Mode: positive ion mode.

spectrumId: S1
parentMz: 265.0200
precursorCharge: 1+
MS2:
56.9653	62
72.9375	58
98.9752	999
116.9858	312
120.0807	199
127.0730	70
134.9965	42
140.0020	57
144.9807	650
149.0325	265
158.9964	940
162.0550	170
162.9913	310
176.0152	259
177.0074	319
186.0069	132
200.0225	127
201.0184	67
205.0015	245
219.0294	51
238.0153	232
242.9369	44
Likely calcium adduct ion: CaC5H14O8Na+. Confidence 0.74. RT = 0.5 min

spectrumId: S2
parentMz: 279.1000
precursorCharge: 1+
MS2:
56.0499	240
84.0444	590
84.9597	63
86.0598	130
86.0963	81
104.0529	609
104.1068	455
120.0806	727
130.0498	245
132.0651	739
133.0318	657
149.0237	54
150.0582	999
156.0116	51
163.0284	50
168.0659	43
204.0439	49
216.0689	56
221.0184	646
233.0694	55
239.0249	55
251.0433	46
[M+H]+ of C10H18N2O5S; best candidate, uncertain: gamma-Glutamylmethionine, CSCCC(NC(=O)CCC(N)C(=O)O)C(=O)O. Confidence 0.53. RT = 0.5 min.
Peak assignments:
- 56.0499: C3H6N+
- 84.0444: C4H6NO+
- 86.0598: C4H8NO+
- 86.0963: C5H12N+
- 104.0529: C4H10NS+
- 104.1068: C5H14NO+
- 120.0806: C8H10N+
- 130.0498: C5H8NO3+
- 132.0651: C5H10NO3+
- 133.0318: C5H9O2S+
- 149.0237: C8H5O3+
- 150.0582: C5H12NO2S+
- 168.0659: C8H10NO3+
- 216.0689: C9H14NO3S+
Structure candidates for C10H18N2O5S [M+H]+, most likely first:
- gamma-Glutamylmethionine, CSCCC(NC(=O)CCC(N)C(=O)O)C(=O)O 0.53
- something else 0.47

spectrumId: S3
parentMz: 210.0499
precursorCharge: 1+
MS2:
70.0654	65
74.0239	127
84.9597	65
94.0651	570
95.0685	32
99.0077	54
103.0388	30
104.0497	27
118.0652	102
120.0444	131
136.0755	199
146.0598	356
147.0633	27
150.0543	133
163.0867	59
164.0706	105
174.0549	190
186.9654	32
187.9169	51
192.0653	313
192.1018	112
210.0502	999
Small ions: 103.0388 C4H7O3+, 99.0077 C4H3O3+, 74.0239 C2H4NO2+. RT = 0.5 min

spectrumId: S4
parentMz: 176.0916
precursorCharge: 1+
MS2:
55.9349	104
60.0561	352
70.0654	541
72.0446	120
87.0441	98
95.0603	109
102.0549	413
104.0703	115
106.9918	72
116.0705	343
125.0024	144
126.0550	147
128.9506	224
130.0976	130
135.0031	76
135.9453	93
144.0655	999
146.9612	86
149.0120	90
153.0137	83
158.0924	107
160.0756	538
Ion C7H14NO4+, likely [M+H]+ of C7H13NO4; structure open. Confidence 0.88. RT = 0.5 min.
Peak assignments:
- 70.0654: C4H8N+
- 72.0446: C3H6NO+
- 87.0441: C4H7O2+
- 102.0549: C4H8NO2+
- 104.0703: C4H10NO2+
- 116.0705: C5H10NO2+
- 126.0550: C6H8NO2+
- 144.0655: C6H10NO3+

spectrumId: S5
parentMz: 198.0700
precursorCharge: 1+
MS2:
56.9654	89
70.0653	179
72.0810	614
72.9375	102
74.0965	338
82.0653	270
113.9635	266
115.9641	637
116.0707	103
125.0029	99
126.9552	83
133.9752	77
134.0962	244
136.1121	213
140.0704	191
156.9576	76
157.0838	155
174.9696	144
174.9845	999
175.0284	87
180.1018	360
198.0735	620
Small ions: 82.0653 C5H8N+, 72.0810 C4H10N+, 70.0653 C4H8N+. Often a marker: 70.0653 (proline immonium); isomers are possible. RT = 0.5 min

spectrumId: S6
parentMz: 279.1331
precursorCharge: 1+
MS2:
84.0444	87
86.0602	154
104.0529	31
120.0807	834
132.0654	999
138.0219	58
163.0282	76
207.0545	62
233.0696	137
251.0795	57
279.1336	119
[M+H]+ of C14H18N2O4; probably NC(Cc1ccccc1)C(=O)N1CC(O)CC1C(=O)O or a near isomer. Class: Carboxylic acids and derivatives. Confidence 0.74. RT = 0.5 min.
Peak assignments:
- 84.0444: C4H6NO+
- 86.0602: C4H8NO+
- 120.0807: C8H10N+
- 132.0654: C5H10NO3+
- 279.1336: C14H19N2O4+ precursor
Structure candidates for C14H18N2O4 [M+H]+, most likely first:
- NC(Cc1ccccc1)C(=O)N1CC(O)CC1C(=O)O 0.74
- something else 0.26

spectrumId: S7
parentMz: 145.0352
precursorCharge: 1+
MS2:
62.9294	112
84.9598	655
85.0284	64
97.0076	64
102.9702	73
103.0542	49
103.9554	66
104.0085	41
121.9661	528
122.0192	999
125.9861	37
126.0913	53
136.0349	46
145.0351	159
Small ions: 85.0284 C4H5O2+. RT = 0.5 min

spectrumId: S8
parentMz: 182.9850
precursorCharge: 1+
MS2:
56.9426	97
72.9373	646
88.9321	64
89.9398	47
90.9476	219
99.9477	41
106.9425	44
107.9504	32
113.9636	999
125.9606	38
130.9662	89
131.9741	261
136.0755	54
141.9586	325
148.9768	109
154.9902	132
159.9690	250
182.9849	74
Reads as inorganic or metal-containing ion. Confidence 0.80. RT = 0.6 min

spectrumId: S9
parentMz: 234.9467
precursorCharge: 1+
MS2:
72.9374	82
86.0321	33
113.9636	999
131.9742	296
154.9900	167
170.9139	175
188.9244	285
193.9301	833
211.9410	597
Reads as inorganic or metal-containing ion. Confidence 0.80. RT = 0.6 min

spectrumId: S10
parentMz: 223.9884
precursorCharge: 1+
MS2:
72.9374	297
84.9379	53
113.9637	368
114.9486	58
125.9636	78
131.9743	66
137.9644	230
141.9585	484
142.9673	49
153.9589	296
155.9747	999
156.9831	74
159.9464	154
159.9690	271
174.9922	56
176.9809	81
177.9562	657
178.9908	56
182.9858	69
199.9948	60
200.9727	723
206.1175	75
Reads as inorganic or metal-containing ion. Confidence 0.80. RT = 0.6 min

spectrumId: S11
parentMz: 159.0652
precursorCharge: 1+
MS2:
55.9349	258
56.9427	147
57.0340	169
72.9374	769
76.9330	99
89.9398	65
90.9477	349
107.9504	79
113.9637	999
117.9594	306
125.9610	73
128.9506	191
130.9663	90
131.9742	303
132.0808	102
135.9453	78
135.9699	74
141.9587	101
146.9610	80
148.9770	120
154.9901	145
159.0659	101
Ion formula C7H11O4+; adduct and structure open. This ion alone may not settle the call. Some main peaks are unassigned, so the spectrum may be mixed. RT = 0.6 min

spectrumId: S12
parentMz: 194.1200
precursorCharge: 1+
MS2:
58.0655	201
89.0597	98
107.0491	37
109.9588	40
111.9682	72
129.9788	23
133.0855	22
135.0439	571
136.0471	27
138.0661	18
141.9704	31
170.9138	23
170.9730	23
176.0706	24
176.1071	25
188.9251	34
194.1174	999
Ion C11H16NO2+, likely [M+H]+ of C11H15NO2; structure open. Confidence 0.81. RT = 0.6 min.
Peak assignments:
- 58.0655: C3H8N+
- 107.0491: C7H7O+
- 135.0439: C8H7O2+
- 176.1071: C11H14NO+
- 194.1174: C11H16NO2+ precursor
Structure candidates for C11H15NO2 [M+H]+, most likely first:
- Butyl 4-aminobenzoate, CCCCOC(=O)c1ccc(N)cc1 0.20
- pentyl pyridine-4-carboxylate, CCCCCOC(=O)c1ccncc1 0.04
- something else 0.76

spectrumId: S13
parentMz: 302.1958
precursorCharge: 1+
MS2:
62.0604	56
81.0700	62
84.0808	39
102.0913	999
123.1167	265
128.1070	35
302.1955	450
[M+H]+ of C15H27NO5; best candidate, uncertain: CC1(C)CC(OC(=O)CCC(=O)O)CC(C)(C)N1CCO. Confidence 0.66. RT = 0.6 min.
Peak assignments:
- 62.0604: C2H8NO+
- 81.0700: C6H9+
- 102.0913: C5H12NO+
- 123.1167: C9H15+
- 302.1955: C15H28NO5+ precursor
Structure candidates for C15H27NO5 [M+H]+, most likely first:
- CC1(C)CC(OC(=O)CCC(=O)O)CC(C)(C)N1CCO 0.66
- CC1(C)CC(O)CC(C)(C)N1CCOC(=O)CCC(=O)O 0.05
- CCON1C(C)(C)CC(OC(=O)CCC(=O)O)CC1(C)C 0.04
- CC(O)N1C(C)(C)CC(OC(=O)CCC(=O)O)CC1(C)C 0.03
- something else 0.22

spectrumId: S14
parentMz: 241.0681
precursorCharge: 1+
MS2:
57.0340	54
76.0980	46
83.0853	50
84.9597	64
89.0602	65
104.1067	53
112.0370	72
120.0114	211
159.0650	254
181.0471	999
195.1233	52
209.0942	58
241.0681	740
[M+Na]+ of C9H14O6; best candidate, uncertain: triacetin, CC(=O)OCC(COC(C)=O)OC(C)=O. Confidence 0.66. RT = 0.6 min.
Peak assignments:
- 57.0340: C3H5O+
- 83.0853: C6H11+
- 89.0602: C4H9O2+
- 159.0650: C7H11O4+
- 181.0471: C7H10NaO4+
- 241.0681: C9H14NaO6+ precursor
Structure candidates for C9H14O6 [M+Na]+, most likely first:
- triacetin, CC(=O)OCC(COC(C)=O)OC(C)=O 0.66
- 1,1-diacetyloxypropan-2-yl acetate, CC(=O)OC(C)C(OC(C)=O)OC(C)=O 0.06
- something else 0.28

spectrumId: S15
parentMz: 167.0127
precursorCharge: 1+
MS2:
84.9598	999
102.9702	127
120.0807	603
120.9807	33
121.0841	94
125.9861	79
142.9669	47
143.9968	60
Likely calcium adduct ion: CaC5H7N2O2+. Confidence 0.86. RT = 0.6 min

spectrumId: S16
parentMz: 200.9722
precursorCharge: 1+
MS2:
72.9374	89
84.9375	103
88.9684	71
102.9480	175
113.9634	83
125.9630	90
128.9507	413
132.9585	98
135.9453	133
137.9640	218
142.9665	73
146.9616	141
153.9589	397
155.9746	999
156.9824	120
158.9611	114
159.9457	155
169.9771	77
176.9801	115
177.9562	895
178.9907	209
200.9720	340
Reads as inorganic or metal-containing ion. Confidence 0.80. RT = 0.6 min

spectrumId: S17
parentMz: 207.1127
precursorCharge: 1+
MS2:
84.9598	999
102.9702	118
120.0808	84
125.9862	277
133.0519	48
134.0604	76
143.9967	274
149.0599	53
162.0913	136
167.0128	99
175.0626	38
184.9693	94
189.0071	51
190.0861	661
Ion formula C11H15N2O2+; adduct and structure open. This ion alone may not settle the call. Some main peaks are unassigned, so the spectrum may be mixed. RT = 0.6 min

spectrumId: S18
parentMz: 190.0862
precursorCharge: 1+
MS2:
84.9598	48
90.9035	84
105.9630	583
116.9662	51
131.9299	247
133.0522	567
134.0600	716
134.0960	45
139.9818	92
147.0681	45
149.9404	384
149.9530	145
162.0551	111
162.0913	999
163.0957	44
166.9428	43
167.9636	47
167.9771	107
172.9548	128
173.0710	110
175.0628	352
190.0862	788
Tentative composition C11H12NO2+. Confidence 0.74. RT = 0.6 min.
Peak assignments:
- 133.0522: C8H7NO+•
- 134.0600: C8H8NO+
- 134.0960: C9H12N+
- 162.0551: C9H8NO2+
- 162.0913: C10H12NO+
- 175.0628: C10H9NO2+•
- 190.0862: C11H12NO2+ precursor
Structure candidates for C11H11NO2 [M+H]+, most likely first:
- 2-ethyl-5-hydroxy-1H-indole-3-carbaldehyde, CCc1[nH]c2ccc(O)cc2c1C=O 0.15
- something else 0.85

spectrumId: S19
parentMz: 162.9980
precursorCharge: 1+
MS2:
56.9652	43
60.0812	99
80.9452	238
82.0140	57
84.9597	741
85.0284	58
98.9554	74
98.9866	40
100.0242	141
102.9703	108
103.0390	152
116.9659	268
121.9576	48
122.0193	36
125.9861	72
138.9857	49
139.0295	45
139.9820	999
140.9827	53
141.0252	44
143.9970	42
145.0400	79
Reads as inorganic or metal-containing ion. A better scan would help confirm this. Confidence 0.78. RT = 0.6 min

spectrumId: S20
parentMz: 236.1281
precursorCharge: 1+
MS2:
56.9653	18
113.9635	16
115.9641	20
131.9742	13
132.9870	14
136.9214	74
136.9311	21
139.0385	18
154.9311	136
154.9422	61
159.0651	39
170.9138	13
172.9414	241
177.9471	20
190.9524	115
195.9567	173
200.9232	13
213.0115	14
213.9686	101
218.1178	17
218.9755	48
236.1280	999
Reads as inorganic or metal-containing ion. Confidence 0.80. RT = 0.6 min

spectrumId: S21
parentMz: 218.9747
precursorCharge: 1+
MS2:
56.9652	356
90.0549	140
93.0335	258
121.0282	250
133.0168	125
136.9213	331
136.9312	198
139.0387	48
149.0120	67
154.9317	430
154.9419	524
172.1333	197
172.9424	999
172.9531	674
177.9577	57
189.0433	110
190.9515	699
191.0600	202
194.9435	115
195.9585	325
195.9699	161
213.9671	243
Reads as inorganic or metal-containing ion. Confidence 0.80. RT = 0.6 min

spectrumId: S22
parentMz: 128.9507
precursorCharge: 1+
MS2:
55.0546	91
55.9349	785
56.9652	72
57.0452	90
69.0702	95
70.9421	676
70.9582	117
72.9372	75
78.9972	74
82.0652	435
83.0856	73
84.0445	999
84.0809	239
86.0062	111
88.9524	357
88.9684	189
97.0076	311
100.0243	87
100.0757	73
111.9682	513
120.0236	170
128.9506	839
Reads as inorganic or metal-containing ion. Confidence 0.80. RT = 0.7 min

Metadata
Organism: Mus musculus
Mass spectrometer: Q Exactive
Preparation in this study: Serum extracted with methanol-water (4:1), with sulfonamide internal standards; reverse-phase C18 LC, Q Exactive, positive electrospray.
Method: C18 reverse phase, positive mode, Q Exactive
Material: serum
Extract: methanol-water (4:1)
Treatment: sleep deprivation
Strain: C57BL/6N
Data set: ONR Primary - plasma
Tags: sleep, GNPS, plasma, metabolomics
MassIVE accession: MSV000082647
